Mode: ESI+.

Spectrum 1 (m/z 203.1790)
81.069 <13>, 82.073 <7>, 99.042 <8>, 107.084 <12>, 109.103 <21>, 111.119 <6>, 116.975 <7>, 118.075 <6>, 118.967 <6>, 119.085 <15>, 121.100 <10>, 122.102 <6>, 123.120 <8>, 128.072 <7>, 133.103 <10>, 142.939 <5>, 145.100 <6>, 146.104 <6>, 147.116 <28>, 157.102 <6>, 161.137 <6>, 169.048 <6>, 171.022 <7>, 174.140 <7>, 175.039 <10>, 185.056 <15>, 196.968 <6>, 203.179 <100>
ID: Precursor loses C4H8 to 147.116. Peaks explained: 147.116 C11H15+, 145.100 C11H13+, 121.100 C9H13+, 119.085 C9H11+, 107.084 C8H11+, 81.069 C6H9+. Ion formula C15H23+; adduct and structure open. tR 10.4 min.

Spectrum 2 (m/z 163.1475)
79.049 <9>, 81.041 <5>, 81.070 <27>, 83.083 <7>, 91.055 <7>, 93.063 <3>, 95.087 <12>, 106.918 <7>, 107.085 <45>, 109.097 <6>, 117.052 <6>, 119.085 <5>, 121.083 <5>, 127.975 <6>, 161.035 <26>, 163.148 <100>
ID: Precursor loses C4H8 to 107.085. Ion formula C12H19+; adduct and structure open. tR 10.4 min.

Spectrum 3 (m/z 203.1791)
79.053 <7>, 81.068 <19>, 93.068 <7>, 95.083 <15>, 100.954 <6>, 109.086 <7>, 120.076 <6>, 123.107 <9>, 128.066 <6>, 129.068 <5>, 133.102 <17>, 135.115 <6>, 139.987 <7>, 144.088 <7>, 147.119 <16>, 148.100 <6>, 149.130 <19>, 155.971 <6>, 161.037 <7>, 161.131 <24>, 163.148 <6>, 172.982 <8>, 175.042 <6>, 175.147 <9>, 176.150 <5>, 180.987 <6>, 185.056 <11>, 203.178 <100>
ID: Precursor loses C2H4 to 175.147, C3H6 to 161.131. Fragment formulas: 175.147 C13H19+, 163.148 C12H19+, 161.131 C12H17+, 79.053 C6H7+. Ion formula probably C15H23+. tR 10.4 min.

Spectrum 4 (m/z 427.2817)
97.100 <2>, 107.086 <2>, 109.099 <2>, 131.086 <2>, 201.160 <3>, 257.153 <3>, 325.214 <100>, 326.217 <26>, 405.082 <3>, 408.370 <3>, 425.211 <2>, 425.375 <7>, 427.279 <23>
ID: C25H40NaO4+; most likely C25H40O4 as [M+Na]+. No structure assigned. Estimated probability 0.90. tR 10.4 min.
Structure candidates for C25H40O4 [M+Na]+, most likely first: CCC(C)C(=O)OC1CC(C)CC2C(C)=CC(C)C(CCC3CCCC(=O)O3)C12 6% | CCC(C)C(=O)OC12CC3CC(C4(O)CCCC4)(C1)CC(C1(O)CCCC1)(C3)C2 4% | not listed 90%

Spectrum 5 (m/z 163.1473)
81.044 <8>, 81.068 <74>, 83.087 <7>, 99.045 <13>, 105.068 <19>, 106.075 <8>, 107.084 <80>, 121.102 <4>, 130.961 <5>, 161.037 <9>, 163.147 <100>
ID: Precursor loses C4H8 to 107.084. Ion formula C12H19+; adduct and structure open. A better scan would help confirm this. tR 10.5 min.

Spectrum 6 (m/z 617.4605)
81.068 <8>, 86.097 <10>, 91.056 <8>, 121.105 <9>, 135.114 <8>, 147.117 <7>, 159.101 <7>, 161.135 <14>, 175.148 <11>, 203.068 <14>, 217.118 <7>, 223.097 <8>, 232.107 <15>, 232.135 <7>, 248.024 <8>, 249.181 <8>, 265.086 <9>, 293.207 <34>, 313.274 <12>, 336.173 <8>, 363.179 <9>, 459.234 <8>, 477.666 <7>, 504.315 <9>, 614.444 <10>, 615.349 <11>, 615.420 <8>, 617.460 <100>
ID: Fragments with one fitting formula: 159.101 C8H15O3+, 147.117 C11H15+. No formula scored well. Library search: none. tR 10.5 min.

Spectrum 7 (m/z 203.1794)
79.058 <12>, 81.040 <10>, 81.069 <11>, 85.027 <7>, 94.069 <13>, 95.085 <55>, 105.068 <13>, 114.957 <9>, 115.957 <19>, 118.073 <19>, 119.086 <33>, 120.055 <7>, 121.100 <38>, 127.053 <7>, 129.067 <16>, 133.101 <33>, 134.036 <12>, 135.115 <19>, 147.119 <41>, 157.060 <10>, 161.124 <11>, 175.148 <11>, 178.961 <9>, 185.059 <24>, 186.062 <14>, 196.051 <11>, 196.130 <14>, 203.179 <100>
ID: Precursor loses C2H4 to 175.148. Fragments: 133.101 C10H13+, 121.100 C9H13+, 119.086 C9H11+, 95.085 C7H11+. Ion formula C15H23+; adduct and structure open. tR 10.4 min.

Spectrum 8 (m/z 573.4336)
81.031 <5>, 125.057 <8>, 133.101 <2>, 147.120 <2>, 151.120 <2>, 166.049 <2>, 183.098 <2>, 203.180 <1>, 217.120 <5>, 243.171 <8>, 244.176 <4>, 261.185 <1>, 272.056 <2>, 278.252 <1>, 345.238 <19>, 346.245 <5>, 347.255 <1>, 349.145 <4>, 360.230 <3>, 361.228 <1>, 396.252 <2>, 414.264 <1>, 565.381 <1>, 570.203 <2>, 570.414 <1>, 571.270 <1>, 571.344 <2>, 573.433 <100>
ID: Ion formula probably C30H62NaO8+. This ion alone may not settle the call. tR 10.5 min.

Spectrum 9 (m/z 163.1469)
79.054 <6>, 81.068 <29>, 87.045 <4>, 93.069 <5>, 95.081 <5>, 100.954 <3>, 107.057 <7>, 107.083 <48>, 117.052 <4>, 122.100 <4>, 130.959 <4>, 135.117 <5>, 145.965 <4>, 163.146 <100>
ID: Precursor loses C4H8 to 107.083. Ion formula C12H19+; adduct and structure open. A better scan would help confirm this. tR 10.5 min.

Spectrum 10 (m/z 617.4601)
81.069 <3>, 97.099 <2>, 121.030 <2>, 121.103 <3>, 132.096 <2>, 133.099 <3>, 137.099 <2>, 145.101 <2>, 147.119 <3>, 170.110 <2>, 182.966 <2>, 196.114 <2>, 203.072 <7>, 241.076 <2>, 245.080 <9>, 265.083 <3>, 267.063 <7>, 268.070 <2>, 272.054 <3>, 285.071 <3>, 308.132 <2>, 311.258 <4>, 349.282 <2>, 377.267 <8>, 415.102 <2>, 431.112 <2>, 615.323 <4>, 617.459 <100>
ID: Fragments with one fitting formula: 145.101 C11H13+, 81.069 C6H9+. No formula scored well. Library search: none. tR 10.4 min.

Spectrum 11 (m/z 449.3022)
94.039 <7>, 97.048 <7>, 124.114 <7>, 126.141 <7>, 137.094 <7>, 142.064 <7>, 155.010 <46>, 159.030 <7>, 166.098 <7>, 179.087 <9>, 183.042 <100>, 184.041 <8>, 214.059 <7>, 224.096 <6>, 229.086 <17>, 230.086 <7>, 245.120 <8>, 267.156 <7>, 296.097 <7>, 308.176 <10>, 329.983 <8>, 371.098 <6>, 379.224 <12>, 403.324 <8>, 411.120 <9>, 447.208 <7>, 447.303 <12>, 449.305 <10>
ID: Fragments with one fitting formula: 142.064 C10H8N+, 94.039 C4H4N3+. No formula scored well. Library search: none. tR 10.4 min.

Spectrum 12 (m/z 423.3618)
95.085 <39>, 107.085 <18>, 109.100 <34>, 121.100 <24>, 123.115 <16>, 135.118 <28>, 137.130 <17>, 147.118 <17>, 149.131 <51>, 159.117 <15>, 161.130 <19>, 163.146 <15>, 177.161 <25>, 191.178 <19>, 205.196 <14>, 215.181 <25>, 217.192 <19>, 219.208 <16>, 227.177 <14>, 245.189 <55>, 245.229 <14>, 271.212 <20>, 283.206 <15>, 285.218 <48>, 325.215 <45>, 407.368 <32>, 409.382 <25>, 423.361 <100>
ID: Ion formula C30H47O+; adduct and structure open. A better scan would help confirm this. tR 10.5 min.

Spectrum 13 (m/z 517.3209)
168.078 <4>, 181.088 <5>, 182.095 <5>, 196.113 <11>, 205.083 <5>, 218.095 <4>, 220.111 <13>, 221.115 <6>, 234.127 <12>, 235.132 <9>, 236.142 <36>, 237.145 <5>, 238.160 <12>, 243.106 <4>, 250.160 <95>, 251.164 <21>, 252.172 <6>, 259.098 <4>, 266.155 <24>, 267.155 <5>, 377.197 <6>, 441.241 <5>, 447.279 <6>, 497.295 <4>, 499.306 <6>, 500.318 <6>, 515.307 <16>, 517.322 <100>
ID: Ion formula probably C36H41N2O+. A better scan would help confirm this. tR 10.5 min.

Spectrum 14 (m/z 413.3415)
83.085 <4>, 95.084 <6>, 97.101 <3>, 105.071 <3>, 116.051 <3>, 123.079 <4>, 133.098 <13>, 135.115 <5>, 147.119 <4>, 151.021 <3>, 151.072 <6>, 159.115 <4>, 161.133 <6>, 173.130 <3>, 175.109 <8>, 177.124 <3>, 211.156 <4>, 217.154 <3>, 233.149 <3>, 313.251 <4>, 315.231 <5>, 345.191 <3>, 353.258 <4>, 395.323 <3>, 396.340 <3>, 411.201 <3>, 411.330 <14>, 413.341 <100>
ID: Ion formula C28H45O2+; adduct and structure open. A better scan would help confirm this. tR 10.4 min.

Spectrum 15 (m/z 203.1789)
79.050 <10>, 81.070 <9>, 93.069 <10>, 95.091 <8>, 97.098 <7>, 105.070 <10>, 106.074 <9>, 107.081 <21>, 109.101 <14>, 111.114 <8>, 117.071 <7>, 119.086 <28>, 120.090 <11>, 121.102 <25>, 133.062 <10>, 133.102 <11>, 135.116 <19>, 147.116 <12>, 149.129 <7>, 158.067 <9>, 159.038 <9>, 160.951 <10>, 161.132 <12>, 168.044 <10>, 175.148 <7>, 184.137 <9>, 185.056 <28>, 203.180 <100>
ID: Precursor loses C2H4 to 175.148, C3H6 to 161.132, C4H8 to 147.116, C5H8 to 135.116. Peaks explained: 135.116 C10H15+, 109.101 C8H13+. Ion formula C15H23+; adduct and structure open. tR 10.5 min.

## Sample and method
Sample origin: Citrus sinensis
Instrument: maXis 4G
Preparation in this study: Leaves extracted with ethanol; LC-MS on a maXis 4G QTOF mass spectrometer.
Extract: ethanol
Method: maXis 4G LC-MS
Material: leaf
Study: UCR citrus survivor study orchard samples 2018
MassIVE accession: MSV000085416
